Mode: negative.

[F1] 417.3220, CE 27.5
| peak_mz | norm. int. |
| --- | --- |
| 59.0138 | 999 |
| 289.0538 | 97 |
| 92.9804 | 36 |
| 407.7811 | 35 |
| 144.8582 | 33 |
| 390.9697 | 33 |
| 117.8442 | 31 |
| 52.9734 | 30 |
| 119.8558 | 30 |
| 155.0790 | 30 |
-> Tentative composition C23H45O6-. Estimated probability 0.85.
Assigned peaks: 59.0138: C2H3O2-

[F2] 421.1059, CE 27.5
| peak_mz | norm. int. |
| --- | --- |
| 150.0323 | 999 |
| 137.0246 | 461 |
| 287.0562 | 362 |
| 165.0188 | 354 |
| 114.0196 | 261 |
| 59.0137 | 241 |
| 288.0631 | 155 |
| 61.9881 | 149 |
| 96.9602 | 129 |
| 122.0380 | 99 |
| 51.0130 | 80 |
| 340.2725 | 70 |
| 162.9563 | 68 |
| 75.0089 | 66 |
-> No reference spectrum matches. No confident formula. By mass alone: 114.0196 C4H4NO3-, 75.0089 C2H3O3-, 59.0137 C2H3O2-.

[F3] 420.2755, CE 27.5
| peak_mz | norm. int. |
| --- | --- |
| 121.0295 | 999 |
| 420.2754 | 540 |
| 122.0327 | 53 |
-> Tentative composition C24H38NO5-. Estimated probability 0.71.
Assigned peaks: 420.2754: C24H38NO5- (precursor) | 121.0295: C7H5O2-

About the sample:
Study organism: Saraca dives
MS platform: Q Exactive
Title: Reference metabolome of Saraca dives, several tissues, redundant spectra removed
